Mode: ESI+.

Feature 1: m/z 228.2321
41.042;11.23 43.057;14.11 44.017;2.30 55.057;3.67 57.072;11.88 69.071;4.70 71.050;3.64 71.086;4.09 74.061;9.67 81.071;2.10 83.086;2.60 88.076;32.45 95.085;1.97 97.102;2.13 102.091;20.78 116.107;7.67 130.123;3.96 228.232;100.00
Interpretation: [M+H]+ of C14H29NO; probably Tetradecanamide, CCCCCCCCCCCCCC(N)=O or a near isomer. Likely class: Fatty Acyls. RT 8.0 min.
Chance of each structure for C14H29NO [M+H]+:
  Tetradecanamide, CCCCCCCCCCCCCC(N)=O (0.89)
  something else (0.11)
Assigned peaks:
  228.232: C14H30NO+ precursor
  130.123: C7H16NO+
  116.107: C6H14NO+
  102.091: C5H12NO+
  97.102: C7H13+
  95.085: C7H11+
  88.076: C4H10NO+
  83.086: C6H11+
  81.071: C6H9+
  74.061: C3H8NO+
  71.086: C5H11+
  71.050: C4H7O+
  69.071: C5H9+

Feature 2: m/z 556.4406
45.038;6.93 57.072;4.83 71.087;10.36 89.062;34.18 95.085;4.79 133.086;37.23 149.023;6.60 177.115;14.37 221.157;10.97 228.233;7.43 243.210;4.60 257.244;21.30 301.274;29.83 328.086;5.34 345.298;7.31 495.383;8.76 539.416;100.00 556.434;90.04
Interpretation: Losses from the precursor: NH3 to 539.416. Small ions: 71.087 C5H11+. RT 8.0 min.

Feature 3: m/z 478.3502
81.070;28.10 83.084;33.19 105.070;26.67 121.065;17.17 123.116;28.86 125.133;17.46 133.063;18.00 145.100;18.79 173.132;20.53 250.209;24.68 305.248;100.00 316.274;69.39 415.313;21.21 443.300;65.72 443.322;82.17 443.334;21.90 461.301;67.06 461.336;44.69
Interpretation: Ion formula probably C28H48NO5+. A better scan would help confirm this. RT 8.0 min.
Assigned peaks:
  305.248: C20H33O2+
  173.132: C13H17+
  145.100: C11H13+
  125.133: C9H17+
  123.116: C9H15+
  121.065: C8H9O+
  105.070: C8H9+
  83.084: C6H11+
  81.070: C6H9+

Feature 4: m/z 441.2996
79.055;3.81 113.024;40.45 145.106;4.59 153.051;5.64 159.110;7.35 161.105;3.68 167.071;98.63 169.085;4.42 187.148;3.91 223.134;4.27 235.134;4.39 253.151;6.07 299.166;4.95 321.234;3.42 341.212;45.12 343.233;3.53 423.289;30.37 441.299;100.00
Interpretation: Tentatively C=C1CCC2C3(C)CC(C=C(C)C)OC3CCC2(C)C1Cc1c(OC)oc(C)c(C)c1=O or a related isomer (C28H40O4, [M+H]+). RT 8.0 min.
Chance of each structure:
  C=C1CCC2C3(C)CC(C=C(C)C)OC3CCC2(C)C1Cc1c(OC)oc(C)c(C)c1=O as [M+H]+ (0.34)
  C=C1CCC2C(C)(CC(O)C=C(C)C)C(O)CCC2(C)C1Cc1c(OC)oc(C)c(C)c1=O as [M+H-H2O]+ (0.12)
  C=C1CCC2C3(C)CC(C=C(C)C)OC3CCC2(C)C1Cc1c(OC)c(C)c(C)oc1=O as [M+H]+ (0.06)
  C=C(C)CC1CC2C(CCC3(C)C(Cc4c(OC)oc(C)c(C)c4=O)C(=C)CCC23C)O1 as [M+H]+ (0.04)
  something else (0.44)
Assigned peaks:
  441.299: C28H41O4+ precursor
  423.289: C28H39O3+
  341.212: C22H29O3+
  299.166: C19H23O3+
  235.134: C14H19O3+
  223.134: C13H19O3+
  169.085: C9H13O3+
  167.071: C9H11O3+
  113.024: C5H5O3+

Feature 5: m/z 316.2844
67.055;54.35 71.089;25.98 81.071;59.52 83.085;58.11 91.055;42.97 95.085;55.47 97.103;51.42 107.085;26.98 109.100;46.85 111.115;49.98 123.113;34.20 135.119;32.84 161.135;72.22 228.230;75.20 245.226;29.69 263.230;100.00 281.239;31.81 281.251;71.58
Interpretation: Composition C18H38NO3+; not identified further. RT 7.9 min.

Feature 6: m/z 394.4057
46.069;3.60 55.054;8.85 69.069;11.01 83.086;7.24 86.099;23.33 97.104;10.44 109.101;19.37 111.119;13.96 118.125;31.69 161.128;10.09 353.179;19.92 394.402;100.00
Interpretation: Small ions: 83.086 C6H11+, 69.069 C5H9+, 55.054 C4H7+. RT 7.9 min.

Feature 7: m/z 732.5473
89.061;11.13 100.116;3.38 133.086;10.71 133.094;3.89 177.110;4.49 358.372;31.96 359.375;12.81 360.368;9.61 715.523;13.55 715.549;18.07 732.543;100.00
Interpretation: Ion formula probably C36H78NO13+. A better scan would help confirm this. RT 7.9 min.

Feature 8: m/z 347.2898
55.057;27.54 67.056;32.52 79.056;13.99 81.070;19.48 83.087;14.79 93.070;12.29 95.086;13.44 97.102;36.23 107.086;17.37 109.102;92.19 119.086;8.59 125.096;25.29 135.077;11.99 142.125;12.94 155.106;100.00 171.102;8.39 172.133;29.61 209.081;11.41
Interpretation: Ion formula probably C18H39N2O4+. RT 8.0 min.
Assigned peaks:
  172.133: C9H18NO2+
  171.102: C9H15O3+
  155.106: C9H15O2+
  135.077: C4H11N2O3+
  125.096: C8H13O+
  119.086: C9H11+
  109.102: C8H13+
  107.086: C8H11+
  97.102: C7H13+
  95.086: C7H11+
  93.070: C7H9+
  81.070: C6H9+

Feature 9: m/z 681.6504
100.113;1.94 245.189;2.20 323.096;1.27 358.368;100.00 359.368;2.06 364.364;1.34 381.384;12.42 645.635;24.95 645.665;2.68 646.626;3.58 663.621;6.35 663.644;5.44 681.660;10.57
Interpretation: Candidate ion formulas, none certain: C42H85N2O4+, score 0.71. If C42H85N2O4+: assigned ions: 663.644 C42H83N2O3+, 645.635 C42H81N2O2+, 381.384 C24H49N2O+, 358.368 C22H48NO2+. RT 7.9 min.

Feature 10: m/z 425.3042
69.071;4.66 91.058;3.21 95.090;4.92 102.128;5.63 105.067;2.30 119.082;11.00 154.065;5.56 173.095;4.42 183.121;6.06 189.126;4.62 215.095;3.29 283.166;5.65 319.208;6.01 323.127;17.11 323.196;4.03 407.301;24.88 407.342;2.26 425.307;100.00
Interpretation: Ion formula probably C28H41O3+. A better scan would help confirm this. RT 7.8 min.

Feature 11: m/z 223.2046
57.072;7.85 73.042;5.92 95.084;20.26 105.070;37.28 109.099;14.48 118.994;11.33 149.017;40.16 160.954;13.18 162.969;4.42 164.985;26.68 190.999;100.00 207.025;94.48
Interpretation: Ion formula probably C15H27O+. A better scan would help confirm this. Much of the strong signal is not assigned to this ion. RT 7.9 min.

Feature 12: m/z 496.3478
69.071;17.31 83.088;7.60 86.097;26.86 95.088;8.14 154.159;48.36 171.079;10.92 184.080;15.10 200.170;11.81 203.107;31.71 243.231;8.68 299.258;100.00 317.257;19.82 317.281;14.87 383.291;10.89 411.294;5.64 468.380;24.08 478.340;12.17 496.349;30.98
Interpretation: Composition C24H50NO9+; not identified further. A better scan would help confirm this. RT 7.9 min.
Assigned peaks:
  496.349: C24H50NO9+ precursor
  478.340: C24H48NO8+
  411.294: C20H43O8+
  317.281: C22H37O+
  299.258: C18H35O3+
  243.231: C15H31O2+
  203.107: C13H15O2+
  184.080: C5H14NO6+
  171.079: C12H11O+
  154.159: C10H20N+
  69.071: C5H9+

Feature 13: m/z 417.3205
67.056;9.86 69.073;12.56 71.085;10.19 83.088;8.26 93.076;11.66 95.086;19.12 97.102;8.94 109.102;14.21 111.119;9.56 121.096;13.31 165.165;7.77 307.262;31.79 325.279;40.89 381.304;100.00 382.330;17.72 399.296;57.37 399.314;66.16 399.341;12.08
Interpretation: Composition C23H45O6+; not identified further. A better scan would help confirm this. RT 7.9 min.

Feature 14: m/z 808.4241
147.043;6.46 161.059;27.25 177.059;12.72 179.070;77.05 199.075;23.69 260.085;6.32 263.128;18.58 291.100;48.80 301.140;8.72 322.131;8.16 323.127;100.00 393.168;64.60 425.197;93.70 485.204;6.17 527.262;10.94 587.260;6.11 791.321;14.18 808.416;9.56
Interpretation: C45H62NO12+; most likely C45H58O12 as [M+NH4]+. No structure assigned. RT 8.0 min.
Chance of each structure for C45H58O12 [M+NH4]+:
  COc1cc(C(Oc2ccc(C=CCOC(=O)CC(C)C)cc2OC)C(COC(=O)CC(C)C)Oc2ccc(C=CCOC(=O)CC(C)C)cc2OC)ccc1O (in silico) (0.19)
  something else (0.81)
Assigned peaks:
  808.416: C45H62NO12+ precursor
  587.260: C35H39O8+
  527.262: C30H39O8+
  485.204: C23H33O11+
  393.168: C24H25O5+
  323.127: C20H19O4+
  322.131: C16H20NO6+
  291.100: C19H15O3+
  263.128: C15H19O4+
  199.075: C13H11O2+
  179.070: C10H11O3+
  161.059: C10H9O2+
  147.043: C9H7O2+

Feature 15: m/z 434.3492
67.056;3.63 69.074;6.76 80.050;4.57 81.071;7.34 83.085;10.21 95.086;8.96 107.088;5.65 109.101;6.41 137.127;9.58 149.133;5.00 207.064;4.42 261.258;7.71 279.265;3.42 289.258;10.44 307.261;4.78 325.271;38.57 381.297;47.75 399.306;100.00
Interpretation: Likely the lipid MG 20:1;O2 (C23H44O6, [M+NH4]+). RT 7.9 min.
Assigned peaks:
  399.306: C23H43O5+
  381.297: C23H41O4+
  325.271: C20H37O3+
  307.261: C20H35O2+
  149.133: C11H17+
  109.101: C8H13+
  95.086: C7H11+
  83.085: C6H11+
  81.071: C6H9+

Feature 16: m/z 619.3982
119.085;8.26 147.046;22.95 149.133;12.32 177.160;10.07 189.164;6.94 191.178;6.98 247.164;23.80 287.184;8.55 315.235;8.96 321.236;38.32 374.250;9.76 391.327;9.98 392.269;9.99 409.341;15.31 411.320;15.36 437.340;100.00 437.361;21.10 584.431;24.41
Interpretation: Ion formula probably C39H55O6+. RT 8.0 min.

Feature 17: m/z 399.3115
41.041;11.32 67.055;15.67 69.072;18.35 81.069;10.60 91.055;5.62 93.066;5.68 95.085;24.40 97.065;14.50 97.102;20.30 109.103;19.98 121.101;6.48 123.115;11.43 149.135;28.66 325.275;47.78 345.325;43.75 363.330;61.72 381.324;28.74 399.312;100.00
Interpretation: Ion formula probably C23H43O5+. A better scan would help confirm this. RT 7.9 min.

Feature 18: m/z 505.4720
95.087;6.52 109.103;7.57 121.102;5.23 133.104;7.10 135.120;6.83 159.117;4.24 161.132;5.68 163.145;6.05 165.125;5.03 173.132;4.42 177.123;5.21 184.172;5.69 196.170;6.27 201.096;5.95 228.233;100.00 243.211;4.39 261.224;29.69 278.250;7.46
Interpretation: Ion formula probably C32H61N2O2+. RT 8.0 min.
Chance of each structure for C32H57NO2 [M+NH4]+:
  CCC=CCC=CCC=CCCCCCCCC(=O)NC(=O)CCCCCCCCCCCCC (in silico) (0.20)
  something else (0.80)
Assigned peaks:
  278.250: C18H32NO+
  243.211: C18H27+
  228.233: C14H30NO+
  196.170: C12H22NO+
  173.132: C13H17+
  163.145: C7H19N2O2+
  161.132: C12H17+
  159.117: C12H15+
  121.102: C9H13+
  109.103: C8H13+
  95.087: C7H11+

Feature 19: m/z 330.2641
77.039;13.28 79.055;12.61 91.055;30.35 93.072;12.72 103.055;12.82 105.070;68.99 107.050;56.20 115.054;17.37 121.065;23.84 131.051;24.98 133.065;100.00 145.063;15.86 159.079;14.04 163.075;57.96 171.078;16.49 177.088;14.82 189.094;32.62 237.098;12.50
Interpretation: Ion formula probably C18H36NO4+. RT 7.9 min.
Assigned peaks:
  163.075: C10H11O2+
  159.079: C11H11O+
  145.063: C10H9O+
  133.065: C9H9O+
  121.065: C8H9O+
  115.054: C9H7+
  107.050: C7H7O+
  105.070: C8H9+
  103.055: C8H7+
  91.055: C7H7+
  79.055: C6H7+
  77.039: C6H5+

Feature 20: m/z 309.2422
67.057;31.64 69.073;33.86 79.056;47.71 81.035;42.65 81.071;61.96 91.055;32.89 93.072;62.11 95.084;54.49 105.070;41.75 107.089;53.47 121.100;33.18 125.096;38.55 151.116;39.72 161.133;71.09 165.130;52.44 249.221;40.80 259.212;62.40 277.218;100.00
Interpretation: Composition C19H33O3+; not identified further. Much of the strong signal is not assigned to this ion. RT 7.9 min.

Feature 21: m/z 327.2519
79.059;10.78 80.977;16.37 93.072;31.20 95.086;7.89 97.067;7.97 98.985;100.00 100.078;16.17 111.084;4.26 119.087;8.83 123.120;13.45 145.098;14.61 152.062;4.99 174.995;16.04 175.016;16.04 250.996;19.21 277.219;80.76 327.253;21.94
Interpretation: Ion formula probably C19H35O4+. A better scan would help confirm this. Much of the strong signal is not assigned to this ion. RT 7.9 min.

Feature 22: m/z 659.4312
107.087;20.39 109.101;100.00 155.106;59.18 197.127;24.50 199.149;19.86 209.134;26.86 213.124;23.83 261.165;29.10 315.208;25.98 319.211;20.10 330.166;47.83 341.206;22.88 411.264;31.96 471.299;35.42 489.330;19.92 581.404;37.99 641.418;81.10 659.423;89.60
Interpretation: [M+H]+ of C42H58O6; best candidate, uncertain: Fucoxanthin, CC(=O)OC1CC(C)(C)C(=C=CC(C)=CC=CC(C)=CC=CC=C(C)C=CC=C(C)C(=O)CC23OC2(C)CC(O)CC3(C)C)C(C)(O)C1. RT 8.0 min.
Chance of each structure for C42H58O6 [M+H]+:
  Fucoxanthin, CC(=O)OC1CC(C)(C)C(=C=CC(C)=CC=CC(C)=CC=CC=C(C)C=CC=C(C)C(=O)CC23OC2(C)CC(O)CC3(C)C)C(C)(O)C1 (0.61)
  CC(=O)OC1CC(O)C(=C=C(C)C(C)=CC=CC(C)=CC=CC=C(C)C=CC=C(C)C(=O)CC23OC2(C)CC(O)CC3(C)C)C(C)(C)C1 (0.10)
  COC(=O)C1CC(C)(C)C(=C=CC(C)=CC=CC(C)=CC=CC=C(C)C=CC=C(C)C(=O)CC23OC2(C)CC(O)CC3(C)C)C(C)(O)C1 (0.04)
  something else (0.25)
Assigned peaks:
  659.423: C42H59O6+ precursor
  641.418: C42H57O5+
  581.404: C40H53O3+
  411.264: C30H35O+
  319.211: C16H31O6+
  315.208: C24H27+
  261.165: C20H21+
  209.134: C16H17+
  199.149: C15H19+
  155.106: C9H15O2+
  109.101: C8H13+
  107.087: C8H11+

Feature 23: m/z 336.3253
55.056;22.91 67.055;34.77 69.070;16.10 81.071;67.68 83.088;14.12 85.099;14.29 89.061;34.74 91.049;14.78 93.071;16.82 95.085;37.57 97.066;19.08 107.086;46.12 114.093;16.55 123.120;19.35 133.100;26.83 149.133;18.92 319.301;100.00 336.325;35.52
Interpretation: Composition C22H42NO+; not identified further. A better scan would help confirm this. RT 8.0 min.
Assigned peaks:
  336.325: C22H42NO+ precursor
  319.301: C22H39O+
  149.133: C11H17+
  133.100: C10H13+
  114.093: C6H12NO+
  107.086: C8H11+
  97.066: C6H9O+
  95.085: C7H11+
  93.071: C7H9+
  81.071: C6H9+
  69.070: C5H9+
  67.055: C5H7+

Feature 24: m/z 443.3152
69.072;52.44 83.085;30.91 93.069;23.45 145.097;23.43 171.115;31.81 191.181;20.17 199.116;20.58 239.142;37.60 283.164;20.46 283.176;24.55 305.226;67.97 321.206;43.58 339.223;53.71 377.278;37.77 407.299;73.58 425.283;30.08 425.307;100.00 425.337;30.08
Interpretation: Ion formula probably C28H43O4+. A better scan would help confirm this. RT 7.8 min.

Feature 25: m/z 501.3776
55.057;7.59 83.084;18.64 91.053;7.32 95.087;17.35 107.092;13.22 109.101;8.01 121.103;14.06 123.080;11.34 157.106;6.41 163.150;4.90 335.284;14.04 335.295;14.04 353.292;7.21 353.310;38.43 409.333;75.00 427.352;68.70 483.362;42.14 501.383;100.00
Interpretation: Ion formula probably C28H53O7+. This ion alone may not settle the call. RT 7.9 min.

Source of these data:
Source given for the study: unidentified soil organisms
MS platform: TripleTOF 5600
Method: positive mode, TripleTOF 5600
Material: soil
Data set: Nitrogen deposition soil samples
Keywords: untargeted soil metabolomics
Repository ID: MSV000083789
